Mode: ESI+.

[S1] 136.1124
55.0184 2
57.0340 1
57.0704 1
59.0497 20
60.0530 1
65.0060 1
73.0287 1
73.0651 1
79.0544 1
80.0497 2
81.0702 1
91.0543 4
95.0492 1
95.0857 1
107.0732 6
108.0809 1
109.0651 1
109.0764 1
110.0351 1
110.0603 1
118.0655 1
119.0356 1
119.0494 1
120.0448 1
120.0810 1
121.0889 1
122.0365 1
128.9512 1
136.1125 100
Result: Composition C9H14N+; not identified further. A better scan would help confirm this. RT = 0.6 min

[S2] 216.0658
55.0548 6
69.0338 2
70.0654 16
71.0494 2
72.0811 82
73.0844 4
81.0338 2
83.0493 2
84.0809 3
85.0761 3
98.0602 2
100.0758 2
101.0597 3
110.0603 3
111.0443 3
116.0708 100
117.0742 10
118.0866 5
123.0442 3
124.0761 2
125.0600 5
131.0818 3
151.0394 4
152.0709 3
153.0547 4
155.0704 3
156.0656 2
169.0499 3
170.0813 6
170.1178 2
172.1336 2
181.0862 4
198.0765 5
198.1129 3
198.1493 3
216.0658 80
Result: Candidate ion formulas, none certain: C12H10NO3+ (score 0.84, explains 64%). Top candidate: [M+H]+ of C12H9NO3. RT = 0.6 min

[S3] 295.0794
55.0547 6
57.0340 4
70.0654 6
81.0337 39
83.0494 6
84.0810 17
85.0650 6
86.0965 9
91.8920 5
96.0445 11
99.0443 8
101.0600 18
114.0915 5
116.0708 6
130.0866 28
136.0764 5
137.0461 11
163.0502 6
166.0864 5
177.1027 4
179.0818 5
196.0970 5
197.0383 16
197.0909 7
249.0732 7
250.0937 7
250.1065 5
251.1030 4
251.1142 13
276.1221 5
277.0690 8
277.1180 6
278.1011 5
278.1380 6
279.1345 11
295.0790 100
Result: Precursor loses H2O to 277.0690, CH2O2 to 249.0732. Small ions: 137.0461 C5H5N4O+, 136.0764 C8H10NO+, 130.0866 C6H12NO2+, 116.0708 C5H10NO2+, 114.0915 C6H12NO+, 101.0600 C5H9O2+, 99.0443 C5H7O2+, 96.0445 C5H6NO+, 86.0965 C5H12N+, 85.0650 C5H9O+, 84.0810 C5H10N+, 83.0494 C5H7O+, 81.0337 C5H5O+, 70.0654 C4H8N+, 57.0340 C3H5O+, 55.0547 C4H7+. Often a marker: 86.0965 (leucine or isoleucine immonium), 84.0810 (lysine or pipecolate immonium); isomers are possible. Candidate ion formulas, none certain: C10H19N2O4S2+ (score 0.42, explains 78%). RT = 0.8 min

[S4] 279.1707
70.0655 12 C4H8N+
72.0811 20 C4H10N+
76.8895 5
81.0337 9 C5H5O+
83.0495 8 C5H7O+
95.0491 5 C6H7O+
95.0857 5 C7H11+
109.1014 5 C8H13+
111.0444 6 C6H7O2+
116.0709 27 C5H10NO2+
123.0808 7 C8H11O+
149.0237 15 C8H5O3+
151.9659 6
166.0866 21 C9H12NO2+
169.0794 9
215.0851 44
216.0888 8
226.2037 6
233.1652 12 C14H21N2O+ loss of CH2O2
234.1132 10 C13H16NO3+ loss of C2H7N
262.1067 10
262.1433 6 C15H20NO3+ loss of NH3
279.1703 100 precursor
Result: Ion C15H23N2O3+, likely [M+H]+ of C15H22N2O3; structure open. Class: Carboxylic acids and derivatives. A better scan would help confirm this. Confidence 0.81. RT = 1.5 min

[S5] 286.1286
70.0655 22 C4H8N+
75.0556 7
86.0966 16 C5H12N+
88.0757 7 C4H10NO+
99.0438 4 C5H7O2+
109.1017 4
111.0442 4 C6H7O2+
116.0708 100 C5H10NO2+
117.0741 8
140.9261 4
142.1232 7 C8H16NO+
143.1183 40
144.1216 6
176.1073 25 C11H14NO+
177.1106 5
192.1025 17 C11H14NO2+ loss of C2H6O4
204.1024 24 C12H14NO2+ loss of CH6O4
205.1051 7
222.1130 21 C12H16NO3+ loss of CH2O2 + H2O
240.1229 6 C12H18NO4+ loss of CH2O2
251.0950 4
286.1298 4 precursor
Result: Ion C13H20NO6+, likely [M+H]+ of C13H19NO6; structure open. Class: Carboxylic acids and derivatives. Confidence 0.84. RT = 1.8 min

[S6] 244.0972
56.0499 3 C3H6N+
72.0810 4
81.0336 3 C5H5O+
84.0809 24
86.0238 28 C3H4NO2+
86.0966 7
95.0491 4 C6H7O+
95.0856 3
96.0444 3 C5H6NO+
99.0443 6 C5H7O2+
99.0805 5
101.0597 4 C5H9O2+
102.0550 9 C4H8NO2+
104.0343 7 C3H6NO3+
105.0701 13 C8H9+
109.0650 7 C7H9O+
113.0599 6 C6H9O2+
123.0804 6 C8H11O+
129.0550 4 C6H9O3+
131.0494 45 C9H7O+
132.0294 79
132.0526 4
145.0765 4
149.0599 38 C9H9O2+ loss of C5H5NO
149.0962 4
150.0633 5
152.1072 4
163.0756 3 C10H11O2+ loss of C4H3NO
180.1021 5
181.0861 7
198.1128 5
200.1286 9
209.1173 4
226.1074 4
227.0917 5
244.0969 100 precursor
Result: Best ion formula, uncertain: C14H14NO3+. Confidence 0.81. RT = 2.0 min

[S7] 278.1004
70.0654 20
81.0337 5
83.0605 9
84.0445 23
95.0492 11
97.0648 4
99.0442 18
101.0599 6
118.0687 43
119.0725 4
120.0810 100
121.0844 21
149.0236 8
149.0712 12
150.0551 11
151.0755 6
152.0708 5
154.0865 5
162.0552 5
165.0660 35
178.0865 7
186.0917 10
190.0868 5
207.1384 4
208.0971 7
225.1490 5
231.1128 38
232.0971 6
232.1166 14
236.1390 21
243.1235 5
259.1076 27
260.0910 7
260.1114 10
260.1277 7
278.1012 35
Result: Best ion formula, uncertain: C12H17NNaO5+. Another ion of the same compound would help confirm this. RT = 2.2 min

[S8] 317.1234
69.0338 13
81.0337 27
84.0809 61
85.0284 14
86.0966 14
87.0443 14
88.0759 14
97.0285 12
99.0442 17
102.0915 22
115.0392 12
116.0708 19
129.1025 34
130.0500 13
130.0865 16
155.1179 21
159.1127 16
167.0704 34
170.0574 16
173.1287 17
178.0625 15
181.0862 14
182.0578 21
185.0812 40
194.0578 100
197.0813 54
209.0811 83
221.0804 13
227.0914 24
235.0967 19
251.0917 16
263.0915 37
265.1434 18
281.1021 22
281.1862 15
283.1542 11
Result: Precursor loses 2 H2O to 281.1021, 3 H2O to 263.0915, C5H8O4 to 185.0812. Small ions: 159.1127 C7H15N2O2+, 155.1179 C8H15N2O+, 130.0865 C6H12NO2+, 130.0500 C5H8NO3+, 129.1025 C6H13N2O+, 116.0708 C5H10NO2+, 115.0392 C5H7O3+, 102.0915 C5H12NO+, 99.0442 C5H7O2+, 97.0285 C5H5O2+, 88.0759 C4H10NO+, 87.0443 C4H7O2+, 86.0966 C5H12N+, 85.0284 C4H5O2+, 84.0809 C5H10N+, 81.0337 C5H5O+, 69.0338 C4H5O+. Often a marker: 84.0809 (lysine or pipecolate immonium); isomers are possible. RT = 2.2 min

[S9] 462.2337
70.0656 4
81.0338 2
84.0809 10
85.0286 3
86.0966 16
95.0493 3
103.0758 5 C5H11O2+
105.0702 3
111.0444 7 C6H7O2+
116.0713 3
119.0860 2
123.0807 3
131.0860 3
135.0812 3
145.1017 4
147.0809 4
151.0766 2
155.1072 3
159.1171 4 C12H15+
167.1069 3
175.0758 6 C11H11O2+
180.1029 2
187.1124 3
189.0915 3
193.0863 15 C11H13O3+
199.1125 4 C14H15O+
211.1125 2
217.1221 8 C14H17O2+
229.1228 4
231.1711 4
235.1332 3
247.1333 23 C15H19O3+
265.1232 2
265.1436 100 C15H21O4+
266.1471 17
293.1266 4
Result: Tentatively dihydrophaseic acid 4-O-glucoside, CC(C=CC1(O)C2(C)COC1(C)CC(OC1OC(CO)C(O)C(O)C1O)C2)=CC(=O)O or a related isomer (C21H32O10, [M+NH4]+). Class: Prenol lipids. Confidence 0.65. RT = 2.5 min.
Possible structures for C21H32O10 [M+NH4]+ (probability): 41% dihydrophaseic acid 4-O-glucoside, CC(C=CC1(O)C2(C)COC1(C)CC(OC1OC(CO)C(O)C(O)C1O)C2)=CC(=O)O; 11% CC1C2(OC3OC(CO)C(O)C(O)C3O)CC34CC(=O)OC3(CC(O)C4C)C1(C)CO2; 48% none of these

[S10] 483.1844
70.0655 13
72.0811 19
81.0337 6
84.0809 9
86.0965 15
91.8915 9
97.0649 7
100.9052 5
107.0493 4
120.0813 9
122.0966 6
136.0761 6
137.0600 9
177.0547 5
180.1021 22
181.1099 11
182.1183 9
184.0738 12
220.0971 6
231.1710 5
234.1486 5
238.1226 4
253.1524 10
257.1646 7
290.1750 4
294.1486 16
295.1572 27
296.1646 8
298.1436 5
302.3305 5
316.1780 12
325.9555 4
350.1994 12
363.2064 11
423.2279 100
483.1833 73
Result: Small ions: 136.0761 C8H10NO+, 122.0966 C8H12N+, 120.0813 C8H10N+, 97.0649 C6H9O+, 86.0965 C5H12N+, 84.0809 C5H10N+, 81.0337 C5H5O+, 72.0811 C4H10N+, 70.0655 C4H8N+. RT = 2.6 min

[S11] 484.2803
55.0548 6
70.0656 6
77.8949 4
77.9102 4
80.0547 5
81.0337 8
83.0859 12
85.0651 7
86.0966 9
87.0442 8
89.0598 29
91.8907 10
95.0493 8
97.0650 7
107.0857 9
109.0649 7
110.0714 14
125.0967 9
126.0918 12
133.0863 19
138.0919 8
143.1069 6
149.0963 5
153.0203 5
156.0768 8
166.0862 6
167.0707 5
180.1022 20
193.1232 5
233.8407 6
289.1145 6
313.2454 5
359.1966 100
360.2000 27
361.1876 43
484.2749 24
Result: Small ions: 156.0768 C6H10N3O2+, 149.0963 C10H13O+, 143.1069 C8H15O2+, 138.0919 C8H12NO+, 133.0863 C6H13O3+, 126.0918 C7H12NO+, 125.0967 C8H13O+, 110.0714 C5H8N3+, 109.0649 C7H9O+, 107.0857 C8H11+, 97.0650 C6H9O+, 95.0493 C6H7O+, 89.0598 C4H9O2+, 87.0442 C4H7O2+, 86.0966 C5H12N+, 85.0651 C5H9O+, 83.0859 C6H11+, 81.0337 C5H5O+, 70.0656 C4H8N+, 55.0548 C4H7+. Often a marker: 133.0863 (polyethylene glycol unit), 89.0598 (polyethylene glycol unit); isomers are possible. RT = 3.3 min

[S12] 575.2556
70.0659 5 C4H8N+
89.0597 5
91.8907 8
95.0496 6
95.0856 5 C7H11+
108.0444 5 C6H6NO+
119.0861 5
120.0447 10 C7H6NO+
156.9162 5
239.3036 4
250.1028 33 C17H13FN+
265.0900 6
266.0978 64
267.1013 17
276.1184 9 C19H15FN+
292.1136 18
292.1502 14 C20H19FN+
293.1187 5
308.1446 37
309.1485 12
310.1595 8
320.1460 5 C21H19FNO+
378.1494 7
396.1600 19
422.2132 6
438.2081 6
440.2233 38
441.2256 12
447.1775 5 C31H24FO2+
456.2184 100
457.2223 39
466.2018 6
472.0305 5
482.1958 7 C30H28NO5+ loss of C3H8FNO
537.4794 5
570.0072 6
Result: Tentatively CC(C)c1c(C(=O)N(O)c2ccccc2)c(-c2ccccc2)c(-c2ccc(F)cc2)n1CCC(O)CC(O)CC(=O)O or a related isomer (C33H35FN2O6, [M+H]+). Class: Pyrroles. Confidence 0.52. RT = 4.3 min

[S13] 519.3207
86.0965 21 C5H12N+
90.9767 8
91.8903 10
91.8926 7
104.1071 100 C5H14NO+
108.9190 7
144.0743 7
163.0753 10 C10H11O2+
184.0736 90 C5H15NO4P+
314.7300 7
317.2046 8
492.2484 8
519.3217 46 precursor
Result: Best ion formula, uncertain: C25H48N2O7P+. Confidence 0.64. RT = 5.2 min.
Possible structures (probability): 12% C=C(C)C(=O)OC(CC(C(C)P(=O)(O)OCC[N+](C)(C)C)N(C(C)C)C(C)C)=C(C)C(=O)OCC as [M]+; 5% CCCC(=O)CC(COC(=O)CC12CC3CC(CC(C3)C1)C2)COP(=O)([O-])OCC[N+](C)(C)C as [M+NH4]+; 83% none of these

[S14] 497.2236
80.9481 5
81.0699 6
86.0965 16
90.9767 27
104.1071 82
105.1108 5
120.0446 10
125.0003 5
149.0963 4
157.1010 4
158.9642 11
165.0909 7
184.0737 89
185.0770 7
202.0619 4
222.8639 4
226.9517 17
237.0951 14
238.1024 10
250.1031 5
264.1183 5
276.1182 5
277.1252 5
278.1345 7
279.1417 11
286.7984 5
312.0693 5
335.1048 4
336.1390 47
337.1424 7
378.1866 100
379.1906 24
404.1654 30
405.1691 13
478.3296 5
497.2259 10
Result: Small ions: 104.1071 C5H14NO+, 86.0965 C5H12N+, 81.0699 C6H9+. Often a marker: 104.1071 (choline); isomers are possible. RT = 5.4 min

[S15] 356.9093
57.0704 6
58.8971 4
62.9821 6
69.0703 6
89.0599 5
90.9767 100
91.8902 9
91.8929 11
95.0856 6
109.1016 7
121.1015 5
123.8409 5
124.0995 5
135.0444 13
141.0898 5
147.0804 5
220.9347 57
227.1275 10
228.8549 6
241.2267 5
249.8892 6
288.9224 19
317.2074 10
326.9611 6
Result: Small ions: 121.1015 C9H13+, 109.1016 C8H13+, 95.0856 C7H11+, 89.0599 C4H9O2+, 69.0703 C5H9+, 57.0704 C4H9+. RT = 5.7 min

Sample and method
Organism: Homo sapiens
Instrument: Q Exactive
Study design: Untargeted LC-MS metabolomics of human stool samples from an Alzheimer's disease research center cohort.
Sample: material: stool
Data set: U19 Stanford ADRC Samples
